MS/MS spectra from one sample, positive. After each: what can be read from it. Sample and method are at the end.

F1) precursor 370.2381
m/z 84.081 [7] [C5H10N+] 95.086 [3] [C7H11+] 102.091 [15] [C5H12NO+] 109.101 [3] [C8H13+] 133.065 [4] [C9H9O+] 135.080 [4] [C9H11O+] 154.123 [3] [C9H16NO+] 175.112 [10] [C12H15O+] 236.165 [3] [C14H22NO2+] 289.179 [3] [C18H25O3+ (loss of C5H7N)] 317.174 [3] 317.211 [3] [C20H29O3+ (loss of C3H3N)] 335.185 [6] 370.237 [100] [precursor]
What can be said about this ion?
Best ion formula, uncertain: C23H32NO3+. tR 8.4 min.

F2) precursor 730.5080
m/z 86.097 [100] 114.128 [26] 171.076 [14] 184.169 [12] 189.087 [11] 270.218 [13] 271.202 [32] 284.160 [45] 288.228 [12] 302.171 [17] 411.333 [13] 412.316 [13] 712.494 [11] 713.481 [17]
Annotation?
Precursor loses NH3 to 713.481. By mass alone: 171.076 C7H11N2O3+, 114.128 C7H16N+, 86.097 C5H12N+. tR 8.7 min.

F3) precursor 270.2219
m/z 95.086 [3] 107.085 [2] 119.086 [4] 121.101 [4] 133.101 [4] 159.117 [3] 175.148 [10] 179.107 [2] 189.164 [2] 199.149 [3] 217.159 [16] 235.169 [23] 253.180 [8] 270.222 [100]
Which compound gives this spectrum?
By mass alone: 159.117 C12H15+, 133.101 C10H13+, 121.101 C9H13+, 119.086 C9H11+, 107.085 C8H11+, 95.086 C7H11+. tR 8.7 min.

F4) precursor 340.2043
m/z 84.081 [28] [C5H10N+] 130.086 [100] [C6H12NO2+] 322.253 [10] 340.204 [4] [precursor]
What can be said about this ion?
Best ion formula, uncertain: C19H31ClNO2+. tR 8.9 min.
Possible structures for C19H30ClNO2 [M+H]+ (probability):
- Makalika ester, C=C(CC=CC=CCl)CC(OC(=O)C1CCCN1C)C(C)(C)C 0.43
- something else 0.57

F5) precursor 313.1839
m/z 95.086 [6] [C7H11+] 105.070 [3] 109.101 [2] 123.080 [6] [C8H11O+] 133.065 [4] 135.080 [15] [C9H11O+] 151.075 [100] [C9H11O2+] 165.037 [6] [C9H9OS+] 277.162 [5] [C17H25OS+ (loss of 2 H2O)] 295.172 [8] [C17H27O2S+ (loss of H2O)]
What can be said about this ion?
Best ion formula, uncertain: C17H29O3S+. tR 9.3 min.

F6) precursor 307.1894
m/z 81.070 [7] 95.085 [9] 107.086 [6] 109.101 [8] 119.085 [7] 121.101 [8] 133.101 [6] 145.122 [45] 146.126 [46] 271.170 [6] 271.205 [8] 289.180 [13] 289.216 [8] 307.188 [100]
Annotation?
Precursor loses H2O to 289.180. By mass alone: 145.122 C8H17O2+, 133.101 C10H13+, 121.101 C9H13+, 119.085 C9H11+, 109.101 C8H13+, 107.086 C8H11+, 95.085 C7H11+, 81.070 C6H9+. tR 9.3 min.

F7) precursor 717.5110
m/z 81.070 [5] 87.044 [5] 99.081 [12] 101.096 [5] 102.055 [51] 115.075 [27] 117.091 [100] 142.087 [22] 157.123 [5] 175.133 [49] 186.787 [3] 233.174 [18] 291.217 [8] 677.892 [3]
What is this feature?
By mass alone: 142.087 C7H12NO2+, 117.091 C6H13O2+, 115.075 C6H11O2+, 102.055 C4H8NO2+, 99.081 C6H11O+, 87.044 C4H7O2+. Ranked ion formulas (unconfirmed): C34H73N2O13+ (score 0.08, explains 91%). tR 9.6 min.

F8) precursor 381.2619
m/z 81.070 [3] [C6H9+] 95.086 [4] [C7H11+] 105.070 [2] [C8H9+] 107.086 [3] [C8H11+] 109.101 [4] [C8H13+] 119.086 [2] [C9H11+] 121.101 [3] [C9H13+] 123.080 [2] [C8H11O+] 133.101 [3] [C10H13+] 137.096 [2] [C9H13O+] 171.063 [26] [C6H12NaO4+] 173.079 [5] [C6H14NaO4+] 363.289 [5] 381.261 [100] [precursor]
What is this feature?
Likely formula C20H38O5 ([M+Na]+, ion C20H38NaO5+). Another ion of the same compound would help confirm this. tR 9.7 min.

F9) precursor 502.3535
m/z 83.049 [6] [C5H7O+] 95.086 [7] [C7H11+] 97.065 [4] [C6H9O+] 107.086 [7] [C8H11+] 109.101 [6] [C8H13+] 112.112 [100] [C7H14N+] 119.086 [5] [C9H11+] 121.101 [5] [C9H13+] 133.101 [5] [C10H13+] 224.166 [14] [C13H22NO2+] 242.175 [10] [C13H24NO3+] 466.332 [4] [C30H44NO3+ (loss of 2 H2O)] 484.344 [28] 502.355 [81] [precursor]
What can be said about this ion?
Likely formula C30H47NO5 ([M+H]+, ion C30H48NO5+). tR 9.9 min.

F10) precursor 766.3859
m/z 83.049 [100] [C5H7O+] 87.044 [13] [C4H7O2+] 101.060 [22] [C5H9O2+] 155.070 [40] [C8H11O3+] 169.086 [40] [C9H13O3+] 173.081 [8] [C8H13O4+] 183.102 [5] [C10H15O3+] 187.097 [8] [C9H15O4+] 191.091 [3] 255.123 [7] [C13H19O5+] 259.118 [4] [C12H19O6+] 269.139 [3] 273.133 [8] [C13H21O6+] 359.169 [4]
Annotation?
Best ion formula, uncertain: C35H60NO17+. tR 9.9 min.

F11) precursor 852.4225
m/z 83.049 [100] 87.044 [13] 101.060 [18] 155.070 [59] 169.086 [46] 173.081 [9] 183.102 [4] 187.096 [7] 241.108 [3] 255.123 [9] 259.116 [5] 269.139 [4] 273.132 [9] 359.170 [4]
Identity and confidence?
By mass alone: 173.081 C8H13O4+, 169.086 C9H13O3+, 155.070 C8H11O3+, 101.060 C5H9O2+, 87.044 C4H7O2+, 83.049 C5H7O+. tR 10.1 min.

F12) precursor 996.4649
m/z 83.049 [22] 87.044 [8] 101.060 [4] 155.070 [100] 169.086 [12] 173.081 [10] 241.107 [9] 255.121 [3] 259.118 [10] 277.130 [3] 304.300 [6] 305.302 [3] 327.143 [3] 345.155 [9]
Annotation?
By mass alone: 173.081 C8H13O4+, 155.070 C8H11O3+, 87.044 C4H7O2+, 83.049 C5H7O+. tR 10.1 min.

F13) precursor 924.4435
m/z 83.049 [54] [C5H7O+] 87.044 [19] [C4H7O2+] 101.060 [4] 141.986 [4] 155.070 [100] [C8H11O3+] 169.086 [31] [C9H13O3+] 173.081 [16] [C8H13O4+] 241.107 [10] [C12H17O5+] 255.123 [10] [C13H19O5+] 259.118 [10] [C12H19O6+] 283.195 [5] 345.156 [10] 459.873 [4] 717.501 [5]
What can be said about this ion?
Best ion formula, uncertain: C42H70NO21+. tR 10.1 min.

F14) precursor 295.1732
m/z 95.086 [7] [C7H11+] 105.070 [27] [C8H9+] 107.086 [7] [C8H11+] 109.101 [6] [C8H13+] 121.101 [5] [C9H13+] 133.065 [37] [C9H9O+] 134.073 [19] [C9H10O+•] 135.080 [100] [C9H11O+] 151.075 [20] [C9H11O2+] 165.037 [45] [C9H9OS+] 167.053 [12] [C9H11OS+] 179.053 [15] [C10H11OS+] 277.162 [22] [C17H25OS+ (loss of H2O)] 295.171 [18] [precursor]
Annotation?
Best ion formula, uncertain: C17H27O2S+. tR 10.3 min.

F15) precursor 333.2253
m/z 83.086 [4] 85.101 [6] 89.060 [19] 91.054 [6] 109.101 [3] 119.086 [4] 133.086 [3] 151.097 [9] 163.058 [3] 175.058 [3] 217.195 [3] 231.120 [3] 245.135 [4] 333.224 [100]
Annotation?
By mass alone: 151.097 C6H15O4+, 133.086 C6H13O3+, 119.086 C9H11+, 109.101 C8H13+, 91.054 C7H7+, 89.060 C4H9O2+, 85.101 C6H13+, 83.086 C6H11+. tR 11.0 min.

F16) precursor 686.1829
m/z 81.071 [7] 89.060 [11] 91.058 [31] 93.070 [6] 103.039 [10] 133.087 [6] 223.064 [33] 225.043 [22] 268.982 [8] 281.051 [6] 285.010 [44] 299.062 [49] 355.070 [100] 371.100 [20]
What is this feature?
Likely siloxane background ion. tR 11.2 min.

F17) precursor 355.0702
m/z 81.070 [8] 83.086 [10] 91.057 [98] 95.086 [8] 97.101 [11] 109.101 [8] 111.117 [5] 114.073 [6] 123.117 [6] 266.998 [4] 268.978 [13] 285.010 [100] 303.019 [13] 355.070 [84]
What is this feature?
By mass alone: 123.117 C9H15+, 109.101 C8H13+, 97.101 C7H13+, 95.086 C7H11+, 83.086 C6H11+, 81.070 C6H9+. tR 11.2 min.

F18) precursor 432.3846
m/z 81.070 [7] [C6H9+] 93.070 [45] [C7H9+] 95.086 [6] [C7H11+] 107.086 [6] [C8H11+] 109.101 [8] [C8H13+] 110.097 [8] [C7H12N+] 121.101 [5] [C9H13+] 133.101 [35] [C10H13+] 150.127 [7] [C10H16N+] 151.112 [33] [C10H15O+] 168.138 [14] [C10H18NO+] 233.190 [100] [C16H25O+] 282.281 [8] 414.301 [17]
Annotation?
Best ion formula, uncertain: C28H50NO2+. Another ion of the same compound would help confirm this. tR 11.4 min.

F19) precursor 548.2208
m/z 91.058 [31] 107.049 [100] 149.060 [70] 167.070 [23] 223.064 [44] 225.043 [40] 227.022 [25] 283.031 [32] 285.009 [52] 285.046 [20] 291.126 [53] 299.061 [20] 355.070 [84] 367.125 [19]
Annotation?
Likely siloxane background ion. tR 11.5 min.

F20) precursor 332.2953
m/z 81.070 [4] [C6H9+] 91.054 [37] [C7H7+] 94.065 [7] [C6H8N+] 95.086 [7] [C7H11+] 106.065 [5] [C7H8N+] 119.085 [15] [C9H11+] 136.112 [5] [C9H14N+] 177.151 [10] 230.190 [42] [C16H24N+] 240.269 [19] [C16H34N+ (loss of C6H4O)] 248.201 [76] [C16H26NO+ (loss of C6H12)] 272.238 [21] [C19H30N+ (loss of C3H8O)] 290.248 [100] [C19H32NO+ (loss of C3H6)] 332.294 [65] [precursor]
What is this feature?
Best ion formula, uncertain: C22H38NO+. This spectrum alone may not be enough to confirm it. tR 11.6 min.

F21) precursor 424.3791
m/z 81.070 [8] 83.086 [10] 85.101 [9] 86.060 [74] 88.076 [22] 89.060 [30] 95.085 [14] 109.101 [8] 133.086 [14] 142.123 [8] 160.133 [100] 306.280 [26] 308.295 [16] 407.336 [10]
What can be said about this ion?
By mass alone: 160.133 C8H18NO2+, 142.123 C8H16NO+, 133.086 C6H13O3+, 109.101 C8H13+, 95.085 C7H11+, 89.060 C4H9O2+, 88.076 C4H10NO+, 86.060 C4H8NO+, 85.101 C6H13+, 83.086 C6H11+, 81.070 C6H9+. tR 11.7 min.

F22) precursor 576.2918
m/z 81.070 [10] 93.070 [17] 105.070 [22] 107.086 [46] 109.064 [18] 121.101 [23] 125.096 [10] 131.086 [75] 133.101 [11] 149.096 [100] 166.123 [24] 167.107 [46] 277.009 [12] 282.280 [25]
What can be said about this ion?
By mass alone: 167.107 C10H15O2+, 166.123 C10H16NO+, 149.096 C10H13O+, 133.101 C10H13+, 131.086 C10H11+, 125.096 C8H13O+, 121.101 C9H13+, 109.064 C7H9O+, 107.086 C8H11+, 105.070 C8H9+, 93.070 C7H9+, 81.070 C6H9+. Ranked ion formulas (unconfirmed): C29H42N3O9+ (score 0.49, explains 100%). tR 12.0 min.

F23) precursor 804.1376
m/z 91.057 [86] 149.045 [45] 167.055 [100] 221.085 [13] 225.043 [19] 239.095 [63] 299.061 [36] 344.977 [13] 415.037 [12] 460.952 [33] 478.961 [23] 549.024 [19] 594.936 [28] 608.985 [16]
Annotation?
Likely siloxane background ion. tR 12.3 min.

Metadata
Source given for the study: environmental samples
MS platform: Q Exactive
Preparation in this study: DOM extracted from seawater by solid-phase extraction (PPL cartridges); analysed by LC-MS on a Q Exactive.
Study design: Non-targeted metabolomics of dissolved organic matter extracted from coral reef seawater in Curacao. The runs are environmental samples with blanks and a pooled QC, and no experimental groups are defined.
Method: Q Exactive LC-MS
Extract: solid-phase extraction (PPL)
Material: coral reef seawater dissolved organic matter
Setting: coral reef
Data set: DOM - Curacao Coral Reef
